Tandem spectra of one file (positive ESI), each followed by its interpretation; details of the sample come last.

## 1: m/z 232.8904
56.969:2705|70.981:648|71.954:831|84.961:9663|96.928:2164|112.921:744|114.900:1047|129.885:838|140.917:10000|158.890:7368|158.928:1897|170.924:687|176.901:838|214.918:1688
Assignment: Likely inorganic or metal-containing ion. (p = 0.80). RT 2405 s.

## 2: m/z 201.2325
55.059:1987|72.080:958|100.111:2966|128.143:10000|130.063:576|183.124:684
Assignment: Best ion formula, uncertain: C12H29N2+. This spectrum alone may not be enough to confirm it. (p = 0.69). RT 2385 s.
Fragment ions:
- 128.143 C8H18N+
- 72.080 C4H10N+

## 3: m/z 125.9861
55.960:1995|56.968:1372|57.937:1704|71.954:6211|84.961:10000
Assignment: Likely inorganic or metal-containing ion. (p = 0.80). RT 2404 s.

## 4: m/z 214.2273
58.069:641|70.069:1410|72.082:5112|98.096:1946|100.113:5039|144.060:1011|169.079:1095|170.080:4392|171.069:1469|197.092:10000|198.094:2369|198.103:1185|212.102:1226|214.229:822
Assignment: The ion is C12H28N3+. This ion alone may not settle the call. Some main peaks are unassigned, so the spectrum may be mixed. RT 2401 s.

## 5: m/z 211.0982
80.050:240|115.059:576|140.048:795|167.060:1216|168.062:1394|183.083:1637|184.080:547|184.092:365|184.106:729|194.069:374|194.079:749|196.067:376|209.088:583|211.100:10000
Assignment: Best ion formula, uncertain: C12H11N4+. A better scan would help confirm this. RT 2388 s.

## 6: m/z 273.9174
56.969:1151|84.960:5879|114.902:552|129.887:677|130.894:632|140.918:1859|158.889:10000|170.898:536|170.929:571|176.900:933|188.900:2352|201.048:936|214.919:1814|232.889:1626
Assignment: Likely inorganic or metal-containing ion. (p = 0.80). RT 2405 s.

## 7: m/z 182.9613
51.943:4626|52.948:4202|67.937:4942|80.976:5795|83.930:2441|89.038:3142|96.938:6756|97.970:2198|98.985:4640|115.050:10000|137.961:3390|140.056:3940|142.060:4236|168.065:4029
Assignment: Likely inorganic or metal-containing ion. A better scan would help confirm this. (p = 0.75). RT 2402 s.

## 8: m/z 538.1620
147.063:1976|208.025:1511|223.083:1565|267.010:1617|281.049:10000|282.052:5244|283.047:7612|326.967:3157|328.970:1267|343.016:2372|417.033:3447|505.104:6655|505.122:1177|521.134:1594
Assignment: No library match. No formula scored well. RT 2397 s.

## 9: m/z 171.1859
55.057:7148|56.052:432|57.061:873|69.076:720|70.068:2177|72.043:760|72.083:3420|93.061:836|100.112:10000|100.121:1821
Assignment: Best ion formula, uncertain: C10H23N2+. This spectrum alone may not be enough to confirm it. Some main peaks are unassigned, so the spectrum may be mixed. RT 2384 s.

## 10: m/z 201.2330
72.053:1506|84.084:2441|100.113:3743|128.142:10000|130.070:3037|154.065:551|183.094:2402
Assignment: The ion is C12H29N2+. A better scan would help confirm this. Some main peaks are unassigned, so the spectrum may be mixed. RT 2383 s.

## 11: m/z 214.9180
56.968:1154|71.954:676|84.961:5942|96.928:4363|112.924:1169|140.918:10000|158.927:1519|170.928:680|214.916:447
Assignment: Likely inorganic or metal-containing ion. (p = 0.80). RT 2405 s.

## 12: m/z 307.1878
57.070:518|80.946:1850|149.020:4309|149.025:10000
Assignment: The ion is C16H28NaO4+. RT 2354 s.

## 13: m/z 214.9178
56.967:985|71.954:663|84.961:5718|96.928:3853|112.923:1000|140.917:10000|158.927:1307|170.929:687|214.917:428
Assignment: Likely inorganic or metal-containing ion. (p = 0.80). RT 2404 s.

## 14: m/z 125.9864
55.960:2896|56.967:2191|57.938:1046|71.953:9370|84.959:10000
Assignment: Likely inorganic or metal-containing ion. (p = 0.80). RT 2405 s.

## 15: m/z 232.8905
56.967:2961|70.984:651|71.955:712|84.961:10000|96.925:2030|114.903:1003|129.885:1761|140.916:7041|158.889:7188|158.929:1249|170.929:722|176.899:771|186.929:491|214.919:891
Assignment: Likely inorganic or metal-containing ion. (p = 0.80). RT 2405 s.

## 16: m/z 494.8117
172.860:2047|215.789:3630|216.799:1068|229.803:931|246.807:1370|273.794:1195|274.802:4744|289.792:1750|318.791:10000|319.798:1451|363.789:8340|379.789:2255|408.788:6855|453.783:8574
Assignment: Likely inorganic or metal-containing ion. (p = 0.80). RT 2403 s.

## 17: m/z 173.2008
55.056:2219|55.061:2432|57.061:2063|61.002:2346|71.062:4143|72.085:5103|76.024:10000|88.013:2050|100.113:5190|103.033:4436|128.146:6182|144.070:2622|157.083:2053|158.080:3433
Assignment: Best ion formula, uncertain: C10H25N2+. This spectrum alone may not be enough to confirm it. Some main peaks are unassigned, so the spectrum may be mixed. RT 2394 s.

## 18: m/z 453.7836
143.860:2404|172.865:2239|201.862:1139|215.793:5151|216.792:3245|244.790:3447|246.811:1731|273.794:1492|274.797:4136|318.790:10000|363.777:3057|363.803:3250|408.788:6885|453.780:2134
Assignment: Likely inorganic or metal-containing ion. (p = 0.65). RT 2401 s.

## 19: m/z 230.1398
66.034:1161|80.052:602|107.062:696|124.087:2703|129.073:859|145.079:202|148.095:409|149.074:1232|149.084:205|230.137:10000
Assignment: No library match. No formula scored well. By mass alone: 124.087 C6H10N3+, 66.034 C4H4N+. RT 2397 s.

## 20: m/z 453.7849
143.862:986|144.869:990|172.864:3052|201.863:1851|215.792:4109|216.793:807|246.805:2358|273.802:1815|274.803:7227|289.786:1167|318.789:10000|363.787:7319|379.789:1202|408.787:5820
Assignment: Likely inorganic or metal-containing ion. (p = 0.80). RT 2403 s.

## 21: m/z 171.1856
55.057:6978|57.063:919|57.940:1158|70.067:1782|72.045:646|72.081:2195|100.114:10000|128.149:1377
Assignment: Best ion formula, uncertain: C10H23N2+. This spectrum alone may not be enough to confirm it. Some main peaks are unassigned, so the spectrum may be mixed. RT 2388 s.

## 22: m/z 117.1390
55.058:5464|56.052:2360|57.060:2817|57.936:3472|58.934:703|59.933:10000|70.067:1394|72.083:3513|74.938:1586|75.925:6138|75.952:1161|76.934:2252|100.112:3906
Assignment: Ion C6H17N2+, likely [M+H]+ of C6H16N2; structure open. Some main peaks are unassigned, so the spectrum may be mixed. RT 2403 s.

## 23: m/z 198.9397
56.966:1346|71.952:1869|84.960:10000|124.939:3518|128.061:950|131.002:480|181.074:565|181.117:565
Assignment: Likely inorganic or metal-containing ion. (p = 0.80). RT 2404 s.

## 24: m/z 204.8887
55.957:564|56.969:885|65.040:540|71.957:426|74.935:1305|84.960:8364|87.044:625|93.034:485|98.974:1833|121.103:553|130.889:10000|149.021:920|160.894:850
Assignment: Likely inorganic or metal-containing ion. (p = 0.80). RT 2405 s.

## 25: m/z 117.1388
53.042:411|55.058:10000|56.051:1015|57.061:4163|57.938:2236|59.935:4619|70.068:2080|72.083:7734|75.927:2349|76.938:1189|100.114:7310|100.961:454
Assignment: Ion C6H17N2+, likely [M+H]+ of C6H16N2; structure open. Some main peaks are unassigned, so the spectrum may be mixed. RT 2402 s.

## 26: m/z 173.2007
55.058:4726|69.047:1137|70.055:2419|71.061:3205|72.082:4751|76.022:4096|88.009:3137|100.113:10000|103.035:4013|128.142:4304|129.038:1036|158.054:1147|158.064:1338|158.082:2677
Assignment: Best ion formula, uncertain: C10H25N2+. This spectrum alone may not be enough to confirm it. Some main peaks are unassigned, so the spectrum may be mixed. RT 2396 s.

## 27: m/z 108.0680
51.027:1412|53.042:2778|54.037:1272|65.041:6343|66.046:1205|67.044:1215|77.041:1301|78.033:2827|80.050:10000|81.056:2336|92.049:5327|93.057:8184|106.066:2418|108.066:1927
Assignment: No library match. No formula scored well. Precursor loses 3 H2O to 54.037. By mass alone: 92.049 C6H6N+, 80.050 C5H6N+, 78.033 C5H4N+. RT 2391 s.

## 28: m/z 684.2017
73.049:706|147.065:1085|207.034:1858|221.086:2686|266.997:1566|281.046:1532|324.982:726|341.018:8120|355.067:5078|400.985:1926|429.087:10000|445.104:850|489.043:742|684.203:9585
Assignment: Likely siloxane background ion. (p = 0.95). RT 2399 s.

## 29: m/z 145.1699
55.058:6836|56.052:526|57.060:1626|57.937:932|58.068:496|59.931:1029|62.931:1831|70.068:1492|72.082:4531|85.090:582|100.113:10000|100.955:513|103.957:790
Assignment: Ion C8H21N2+, likely [M+H]+ of C8H20N2; structure open. RT 2402 s.

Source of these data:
Source given for the study: vinegar
MS platform: Agilent 5977B,  TripleTOF5600
Material: commercial vinegar
Title: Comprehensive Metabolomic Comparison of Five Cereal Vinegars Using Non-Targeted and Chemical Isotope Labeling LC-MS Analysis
